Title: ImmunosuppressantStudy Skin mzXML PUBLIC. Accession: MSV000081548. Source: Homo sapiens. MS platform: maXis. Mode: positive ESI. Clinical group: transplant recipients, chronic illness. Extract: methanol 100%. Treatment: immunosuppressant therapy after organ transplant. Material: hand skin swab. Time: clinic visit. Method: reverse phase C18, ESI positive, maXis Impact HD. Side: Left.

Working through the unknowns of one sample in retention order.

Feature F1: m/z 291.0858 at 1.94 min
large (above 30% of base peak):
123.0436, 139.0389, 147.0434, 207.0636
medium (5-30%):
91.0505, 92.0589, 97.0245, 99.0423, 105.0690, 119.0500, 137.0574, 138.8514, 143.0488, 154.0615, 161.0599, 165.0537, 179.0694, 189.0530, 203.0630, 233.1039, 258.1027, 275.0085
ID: Likely epicatechin, Oc1cc(O)c2c(c1)OC(c1ccc(O)c(O)c1)C(O)C2 (C15H14O6, [M+H]+). Class: Flavonoids.
Annotated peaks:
  105.0690 = C8H9+
  119.0500 = C8H7O+
  123.0436 = C7H7O2+
  139.0389 = C7H7O3+
  143.0488 = C10H7O+
  147.0434 = C9H7O2+
  161.0599 = C10H9O2+
  165.0537 = C9H9O3+
  179.0694 = C10H11O3+
Ranked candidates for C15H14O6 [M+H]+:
  epicatechin, Oc1cc(O)c2c(c1)OC(c1ccc(O)c(O)c1)C(O)C2 (0.79)
  other (0.21)

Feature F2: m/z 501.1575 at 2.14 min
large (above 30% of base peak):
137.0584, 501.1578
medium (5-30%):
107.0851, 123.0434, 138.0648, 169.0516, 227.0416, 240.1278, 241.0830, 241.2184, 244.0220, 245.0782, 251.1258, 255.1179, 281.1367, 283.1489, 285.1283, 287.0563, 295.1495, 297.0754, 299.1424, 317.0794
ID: Ion formula probably C20H30NaO13+. A better scan would help confirm this.
Annotated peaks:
  107.0851 = C8H11+
  123.0434 = C7H7O2+
  137.0584 = C6H10NaO2+
  241.0830 = C13H14NaO3+
  244.0220 = C9H8O8+•
  245.0782 = C12H14NaO4+
  251.1258 = C12H20NaO4+
  255.1179 = C20H15+
  297.0754 = C17H13O5+
  501.1578 = precursor

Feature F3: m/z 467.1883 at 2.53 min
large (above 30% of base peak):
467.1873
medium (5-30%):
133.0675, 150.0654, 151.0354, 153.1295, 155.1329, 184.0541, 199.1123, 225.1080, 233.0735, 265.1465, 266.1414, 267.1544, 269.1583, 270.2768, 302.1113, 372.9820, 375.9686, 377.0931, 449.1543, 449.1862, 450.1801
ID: Ion formula probably C21H32NaO10+. A better scan would help confirm this.

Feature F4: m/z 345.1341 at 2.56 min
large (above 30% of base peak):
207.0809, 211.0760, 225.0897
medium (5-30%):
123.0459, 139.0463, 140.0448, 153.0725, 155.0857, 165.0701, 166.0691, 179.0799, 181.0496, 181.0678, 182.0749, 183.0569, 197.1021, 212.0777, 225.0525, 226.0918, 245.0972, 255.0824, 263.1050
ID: C19H21O6+; most likely C19H20O6 as [M+H]+. No structure assigned. A better scan would help confirm this.
Annotated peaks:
  155.0857 = C12H11+
  165.0701 = C13H9+
  181.0496 = C9H9O4+
  207.0809 = C15H11O+
  211.0760 = C14H11O2+
  225.0897 = C15H13O2+
  245.0972 = C18H13O+
  263.1050 = C18H15O2+

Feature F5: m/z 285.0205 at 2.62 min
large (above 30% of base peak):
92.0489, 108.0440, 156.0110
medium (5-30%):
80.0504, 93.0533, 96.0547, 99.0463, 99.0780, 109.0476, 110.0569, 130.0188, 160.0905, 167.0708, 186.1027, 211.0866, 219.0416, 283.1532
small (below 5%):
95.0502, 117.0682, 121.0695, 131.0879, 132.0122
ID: Likely Sulfachloropyridazine, Nc1ccc(S(=O)(=O)Nc2ccc(Cl)nn2)cc1 (C10H9ClN4O2S, [M+H]+).
Annotated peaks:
  80.0504 = C5H6N+
  92.0489 = C6H6N+ (piece *c1ccc(N)cc1)
  95.0502 = C6H7O+
  96.0547 = C4H6N3+
  108.0440 = C6H6NO+
  132.0122 = C4H6NO2S+
  156.0110 = C6H6NO2S+ (piece *S(=O)(=O)c1ccc(N)cc1)
Ranked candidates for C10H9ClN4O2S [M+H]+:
  Sulfachloropyridazine, Nc1ccc(S(=O)(=O)Nc2ccc(Cl)nn2)cc1 (0.85)
  Sulfaclozine, Nc1ccc(S(=O)(=O)Nc2cncc(Cl)n2)cc1 (0.05)
  other (0.10)

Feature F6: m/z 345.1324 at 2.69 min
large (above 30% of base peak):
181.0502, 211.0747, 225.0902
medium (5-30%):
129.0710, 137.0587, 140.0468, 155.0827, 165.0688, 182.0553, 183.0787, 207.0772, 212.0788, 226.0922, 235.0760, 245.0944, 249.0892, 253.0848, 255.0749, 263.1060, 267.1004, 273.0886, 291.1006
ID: C19H21O6+; most likely C19H20O6 as [M+H]+. No structure assigned. A better scan would help confirm this.
Annotated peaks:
  137.0587 = C8H9O2+
  140.0468 = C7H8O3+•
  181.0502 = C9H9O4+
  211.0747 = C14H11O2+
  225.0902 = C15H13O2+
  235.0760 = C16H11O2+
  253.0848 = C16H13O3+
  263.1060 = C18H15O2+
  267.1004 = C17H15O3+
  291.1006 = C19H15O3+
Ranked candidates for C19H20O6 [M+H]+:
  carpinontriol B, O=C1CCc2ccc(O)c(c2)-c2cc(ccc2O)CC(O)C(O)C1O (0.13)
  Carpinontriol A, O=C1CC(O)C(O)Cc2ccc(O)c(c2)-c2cc(ccc2O)CC1O (0.10)
  O=C1CC(O)Cc2ccc(O)c(c2)-c2cc(ccc2O)CC(O)C1O (0.04)
  other (0.73)

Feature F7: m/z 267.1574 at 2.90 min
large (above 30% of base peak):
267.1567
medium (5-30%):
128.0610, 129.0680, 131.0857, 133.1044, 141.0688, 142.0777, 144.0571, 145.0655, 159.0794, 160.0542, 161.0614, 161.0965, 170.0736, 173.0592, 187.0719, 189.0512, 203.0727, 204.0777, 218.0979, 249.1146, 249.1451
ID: By mass alone: 131.0857 C10H11+.

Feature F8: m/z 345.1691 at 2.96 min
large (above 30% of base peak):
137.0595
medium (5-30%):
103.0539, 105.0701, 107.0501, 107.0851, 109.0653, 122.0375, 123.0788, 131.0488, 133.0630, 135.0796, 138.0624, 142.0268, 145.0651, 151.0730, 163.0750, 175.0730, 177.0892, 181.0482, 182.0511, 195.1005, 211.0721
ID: C20H25O5+; most likely C20H24O5 as [M+H]+. No structure assigned.
Annotated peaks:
  103.0539 = C8H7+
  105.0701 = C8H9+
  107.0501 = C7H7O+
  107.0851 = C8H11+
  109.0653 = C7H9O+
  131.0488 = C9H7O+
  135.0796 = C9H11O+
  137.0595 = C8H9O2+
  142.0268 = C6H6O4+•
  145.0651 = C10H9O+
  163.0750 = C10H11O2+
  195.1005 = C11H15O3+
Ranked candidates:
  3,4-Divanillyltetrahydrofuran, COc1cc(CC2COCC2Cc2ccc(O)c(OC)c2)ccc1O as [M+H]+ (0.41)
  Secoisolariciresinol, COc1cc(CC(CO)C(CO)Cc2ccc(O)c(OC)c2)ccc1O as [M+H-H2O]+ (0.15)
  C=C(Cc1ccc(O)c(OC)c1)C(CO)Cc1ccc(O)c(OC)c1 as [M+H]+ (0.05)
  CC=Cc1cc(OC)c(O)c(C(CO)Cc2ccc(O)c(OC)c2)c1 as [M+H]+ (0.03)
  other (0.36)

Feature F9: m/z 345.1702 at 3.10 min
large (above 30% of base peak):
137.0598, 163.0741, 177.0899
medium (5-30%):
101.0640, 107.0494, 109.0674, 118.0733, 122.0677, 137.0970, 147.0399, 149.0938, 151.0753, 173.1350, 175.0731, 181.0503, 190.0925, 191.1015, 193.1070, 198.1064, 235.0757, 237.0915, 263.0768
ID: C20H25O5+; most likely C20H24O5 as [M+H]+. No structure assigned.
Annotated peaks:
  107.0494 = C7H7O+
  137.0598 = C8H9O2+
  137.0970 = C9H13O+
  151.0753 = C9H11O2+
  177.0899 = C11H13O2+
  181.0503 = C9H9O4+
  193.1070 = C8H17O5+

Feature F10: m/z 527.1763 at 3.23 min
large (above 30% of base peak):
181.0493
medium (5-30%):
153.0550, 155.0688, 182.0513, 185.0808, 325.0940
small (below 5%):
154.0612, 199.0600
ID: Tentatively COc1cc(C(=O)OCC2OC(Oc3cc(OC)c(OC)c(OC)c3)C(O)C(O)C2O)cc(OC)c1O or a related isomer (C24H30O13, [M+H]+).
Annotated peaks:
  153.0550 = C8H9O3+
  181.0493 = C9H9O4+
  185.0808 = C9H13O4+
  199.0600 = C9H11O5+
  325.0940 = C15H17O8+
Ranked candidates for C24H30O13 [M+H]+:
  COc1cc(C(=O)OCC2OC(Oc3cc(OC)c(OC)c(OC)c3)C(O)C(O)C2O)cc(OC)c1O (0.12)
  COc1cc(OC)c(OC2OC(COC(=O)c3cc(OC)c(O)c(OC)c3)C(O)C(O)C2O)c(OC)c1 (in silico) (0.04)
  other (0.84)

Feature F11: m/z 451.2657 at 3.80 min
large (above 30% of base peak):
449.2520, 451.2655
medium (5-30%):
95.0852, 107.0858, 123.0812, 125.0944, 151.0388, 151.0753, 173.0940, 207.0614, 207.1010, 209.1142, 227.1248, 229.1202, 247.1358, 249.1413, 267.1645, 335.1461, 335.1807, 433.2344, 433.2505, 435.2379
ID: By mass alone: 123.0812 C8H11O+, 107.0858 C8H11+, 95.0852 C7H11+.

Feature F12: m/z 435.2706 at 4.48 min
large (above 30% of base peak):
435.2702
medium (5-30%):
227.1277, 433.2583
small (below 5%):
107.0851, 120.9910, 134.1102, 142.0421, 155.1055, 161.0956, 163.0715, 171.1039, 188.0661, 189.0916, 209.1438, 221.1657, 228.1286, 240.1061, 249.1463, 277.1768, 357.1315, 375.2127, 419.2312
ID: By mass alone: 107.0851 C8H11+.

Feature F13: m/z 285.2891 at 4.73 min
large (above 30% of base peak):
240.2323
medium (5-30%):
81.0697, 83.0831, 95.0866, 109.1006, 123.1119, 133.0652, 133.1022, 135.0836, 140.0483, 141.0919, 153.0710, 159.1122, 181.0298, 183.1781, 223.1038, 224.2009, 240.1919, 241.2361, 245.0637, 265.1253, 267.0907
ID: Tentatively N-[3-(Dimethylamino)propyl]dodecanamide, CCCCCCCCCCCC(=O)NCCCN(C)C or a related isomer (C17H36N2O, [M+H]+).
Annotated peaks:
  81.0697 = C6H9+
  109.1006 = C8H13+
  240.2323 = C15H30NO+
Ranked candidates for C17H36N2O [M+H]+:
  N-[3-(Dimethylamino)propyl]dodecanamide, CCCCCCCCCCCC(=O)NCCCN(C)C (0.36)
  N-[2-(dimethylamino)ethyl]tridecanamide, CCCCCCCCCCCCC(=O)NCCN(C)C (0.05)
  N-[3-(ethylamino)propyl]dodecanamide, CCCCCCCCCCCC(=O)NCCCNCC (0.03)
  other (0.56)

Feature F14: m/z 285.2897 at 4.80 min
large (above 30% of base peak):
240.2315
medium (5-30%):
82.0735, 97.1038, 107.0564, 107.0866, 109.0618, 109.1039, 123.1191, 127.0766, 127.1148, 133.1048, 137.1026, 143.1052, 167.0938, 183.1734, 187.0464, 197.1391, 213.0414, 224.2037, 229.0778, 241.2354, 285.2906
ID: C17H37N2O+; most likely C17H36N2O as [M+H]+. No structure assigned.
Annotated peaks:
  107.0866 = C8H11+
  183.1734 = C12H23O+
  240.2315 = C15H30NO+
  285.2906 = precursor
Ranked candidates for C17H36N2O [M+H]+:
  N-[3-(Dimethylamino)propyl]dodecanamide, CCCCCCCCCCCC(=O)NCCCN(C)C (0.08)
  N-[2-(dimethylamino)ethyl]tridecanamide, CCCCCCCCCCCCC(=O)NCCN(C)C (0.05)
  other (0.87)

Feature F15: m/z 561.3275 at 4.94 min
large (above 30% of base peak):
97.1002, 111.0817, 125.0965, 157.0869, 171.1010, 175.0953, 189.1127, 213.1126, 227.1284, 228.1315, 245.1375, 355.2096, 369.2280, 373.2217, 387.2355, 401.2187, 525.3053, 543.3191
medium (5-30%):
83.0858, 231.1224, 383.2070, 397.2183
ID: Ion formula probably C28H49O11+.
Annotated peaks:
  83.0858 = C6H11+
  97.1002 = C7H13+
  125.0965 = C8H13O+
  157.0869 = C8H13O3+
  171.1010 = C9H15O3+
  189.1127 = C9H17O4+
  213.1126 = C11H17O4+
  227.1284 = C12H19O4+
  231.1224 = C11H19O5+
  245.1375 = C12H21O5+
  355.2096 = C19H31O6+
  369.2280 = C20H33O6+
  373.2217 = C19H33O7+
  383.2070 = C20H31O7+
  387.2355 = C20H35O7+
  401.2187 = C20H33O8+
  525.3053 = C28H45O9+
  543.3191 = C28H47O10+

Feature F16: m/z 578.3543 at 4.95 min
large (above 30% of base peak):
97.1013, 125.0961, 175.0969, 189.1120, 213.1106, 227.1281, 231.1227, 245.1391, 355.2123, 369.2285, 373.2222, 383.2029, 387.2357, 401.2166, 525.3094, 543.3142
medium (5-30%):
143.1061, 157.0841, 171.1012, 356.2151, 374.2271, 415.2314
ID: Ion formula probably C28H52NO11+.
Annotated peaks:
  97.1013 = C7H13+
  125.0961 = C8H13O+
  143.1061 = C8H15O2+
  171.1012 = C9H15O3+
  175.0969 = C8H15O4+
  189.1120 = C9H17O4+
  227.1281 = C12H19O4+
  231.1227 = C11H19O5+
  245.1391 = C12H21O5+
  355.2123 = C19H31O6+
  369.2285 = C20H33O6+
  373.2222 = C19H33O7+
  387.2357 = C20H35O7+
  401.2166 = C20H33O8+
  415.2314 = C21H35O8+
  525.3094 = C28H45O9+
  543.3142 = C28H47O10+

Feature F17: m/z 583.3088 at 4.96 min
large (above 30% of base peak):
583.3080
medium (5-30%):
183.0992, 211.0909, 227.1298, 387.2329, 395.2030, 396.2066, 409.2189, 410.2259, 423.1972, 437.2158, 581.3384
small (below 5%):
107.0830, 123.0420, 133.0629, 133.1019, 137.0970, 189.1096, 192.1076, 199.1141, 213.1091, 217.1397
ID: Ion formula probably C28H48NaO11+.
Annotated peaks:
  123.0420 = C5H8NaO2+
  133.0629 = C7H10NaO+
  137.0970 = C9H13O+
  183.0992 = C8H16NaO3+
  213.1091 = C9H18NaO4+
  395.2030 = C19H32NaO7+
  409.2189 = C20H34NaO7+
  423.1972 = C20H32NaO8+
  437.2158 = C21H34NaO8+
  583.3080 = precursor

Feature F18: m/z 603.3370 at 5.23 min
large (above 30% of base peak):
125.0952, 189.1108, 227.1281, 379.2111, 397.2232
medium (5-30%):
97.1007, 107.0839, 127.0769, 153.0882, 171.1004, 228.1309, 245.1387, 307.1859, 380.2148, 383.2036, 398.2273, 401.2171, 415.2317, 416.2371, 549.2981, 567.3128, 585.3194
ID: Ion formula probably C30H51O12+. A better scan would help confirm this.
Annotated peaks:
  97.1007 = C7H13+
  125.0952 = C8H13O+
  227.1281 = C12H19O4+
  245.1387 = C12H21O5+
  379.2111 = C21H31O6+
  397.2232 = C21H33O7+
  401.2171 = C20H33O8+
  415.2317 = C21H35O8+

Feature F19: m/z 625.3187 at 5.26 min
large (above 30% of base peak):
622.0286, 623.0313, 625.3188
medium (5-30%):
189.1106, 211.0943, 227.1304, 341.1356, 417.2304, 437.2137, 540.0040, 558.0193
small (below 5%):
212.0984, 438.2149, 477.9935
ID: Composition C30H50NaO12+; not identified further. Much of the strong signal is not assigned to this ion.

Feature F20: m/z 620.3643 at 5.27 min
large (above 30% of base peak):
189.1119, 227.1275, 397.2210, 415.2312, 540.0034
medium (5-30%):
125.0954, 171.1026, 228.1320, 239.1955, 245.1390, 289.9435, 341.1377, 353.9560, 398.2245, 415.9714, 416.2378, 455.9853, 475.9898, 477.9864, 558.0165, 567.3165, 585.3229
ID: Ion formula probably C30H54NO12+.
Annotated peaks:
  125.0954 = C8H13O+
  171.1026 = C9H15O3+
  189.1119 = C9H17O4+
  227.1275 = C12H19O4+
  245.1390 = C12H21O5+
  341.1377 = C20H21O5+
  397.2210 = C21H33O7+
  415.2312 = C21H35O8+
  567.3165 = C30H47O10+

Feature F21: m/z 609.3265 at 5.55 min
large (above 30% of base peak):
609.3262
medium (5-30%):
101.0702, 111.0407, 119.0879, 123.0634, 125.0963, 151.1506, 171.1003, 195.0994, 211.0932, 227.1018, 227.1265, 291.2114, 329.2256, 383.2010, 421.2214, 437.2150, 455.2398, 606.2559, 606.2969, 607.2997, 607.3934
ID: C30H50NaO11+; most likely C30H50O11 as [M+Na]+. No structure assigned. This ion alone may not settle the call.
Annotated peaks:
  111.0407 = C4H8NaO2+
  125.0963 = C8H13O+
  171.1003 = C7H16NaO3+
  195.0994 = C9H16NaO3+
  211.0932 = C9H16NaO4+
  291.2114 = C22H27+
  609.3262 = precursor

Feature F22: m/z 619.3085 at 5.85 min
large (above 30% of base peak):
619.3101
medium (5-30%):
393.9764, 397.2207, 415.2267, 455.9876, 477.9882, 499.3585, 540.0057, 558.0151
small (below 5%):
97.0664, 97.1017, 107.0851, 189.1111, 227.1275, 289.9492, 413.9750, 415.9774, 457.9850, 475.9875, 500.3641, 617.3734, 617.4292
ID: By mass alone: 107.0851 C8H11+, 97.1017 C7H13+.
